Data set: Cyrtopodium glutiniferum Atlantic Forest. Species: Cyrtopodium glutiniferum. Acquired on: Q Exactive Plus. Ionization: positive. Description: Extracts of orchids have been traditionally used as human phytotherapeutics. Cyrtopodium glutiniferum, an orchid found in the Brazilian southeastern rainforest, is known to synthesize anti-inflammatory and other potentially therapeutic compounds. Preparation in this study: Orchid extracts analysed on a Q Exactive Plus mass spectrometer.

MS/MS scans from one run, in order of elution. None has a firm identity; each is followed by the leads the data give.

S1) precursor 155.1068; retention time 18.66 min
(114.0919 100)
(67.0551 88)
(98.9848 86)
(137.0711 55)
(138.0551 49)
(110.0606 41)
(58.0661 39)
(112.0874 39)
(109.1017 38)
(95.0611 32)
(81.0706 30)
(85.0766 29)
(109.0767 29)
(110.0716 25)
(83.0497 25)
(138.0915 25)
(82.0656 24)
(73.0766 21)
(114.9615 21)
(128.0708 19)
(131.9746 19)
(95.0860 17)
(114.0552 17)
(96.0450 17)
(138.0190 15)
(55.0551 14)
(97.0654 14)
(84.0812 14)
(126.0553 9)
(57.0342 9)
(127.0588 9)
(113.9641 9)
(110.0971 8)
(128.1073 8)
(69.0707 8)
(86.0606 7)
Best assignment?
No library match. No confident formula. Precursor loses CH2O2 to 109.1017, C2H4O2 to 95.0860. Low-mass fragments fit 114.0919 C6H12NO+, 112.0874 C5H10N3+, 110.0971 C7H12N+, 110.0716 C5H8N3+, 110.0606 C6H8NO+, 109.1017 C8H13+, 109.0767 C6H9N2+, 97.0654 C6H9O+, 96.0450 C5H6NO+, 95.0860 C7H11+, 95.0611 C5H7N2+, 86.0606 C4H8NO+, 85.0766 C4H9N2+, 84.0812 C5H10N+, 83.0497 C5H7O+, 82.0656 C5H8N+, 81.0706 C6H9+, 57.0342 C3H5O+. Often a marker: 110.0716 (histidine immonium); isomers are possible.

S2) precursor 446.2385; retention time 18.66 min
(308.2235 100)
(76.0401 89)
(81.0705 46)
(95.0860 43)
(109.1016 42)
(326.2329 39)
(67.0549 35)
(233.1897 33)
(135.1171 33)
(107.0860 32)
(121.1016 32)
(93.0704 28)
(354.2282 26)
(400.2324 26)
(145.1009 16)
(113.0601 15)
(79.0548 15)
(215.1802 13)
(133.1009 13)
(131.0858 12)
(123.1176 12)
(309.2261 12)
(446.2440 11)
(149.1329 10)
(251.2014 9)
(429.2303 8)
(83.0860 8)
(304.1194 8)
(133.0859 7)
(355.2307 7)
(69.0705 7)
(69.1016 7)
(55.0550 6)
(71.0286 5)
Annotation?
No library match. Tentative formulas, best first: C21H36NO9+ 0.83. If C21H36NO9+: fragment formulas: 354.2282 C19H32NO5+, 308.2235 C18H30NO3+, 251.2014 C16H27O2+, 215.1802 C16H23+, 149.1329 C11H17+, 145.1009 C11H13+, 135.1171 C10H15+, 133.1009 C10H13+, 133.0859 C6H13O3+, 131.0858 C10H11+, 123.1176 C9H15+, 121.1016 C9H13+, 113.0601 C6H9O2+, 109.1016 C8H13+, 107.0860 C8H11+, 95.0860 C7H11+, 93.0704 C7H9+, 83.0860 C6H11+, 81.0705 C6H9+, 79.0548 C6H7+, 76.0401 C2H6NO2+, 69.0705 C5H9+, 67.0549 C5H7+, 55.0550 C4H7+.

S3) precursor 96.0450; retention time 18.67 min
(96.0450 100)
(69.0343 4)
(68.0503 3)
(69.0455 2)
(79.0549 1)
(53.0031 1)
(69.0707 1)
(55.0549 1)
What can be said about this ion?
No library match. No confident formula. Precursor loses HCN to 69.0343, CO to 68.0503.
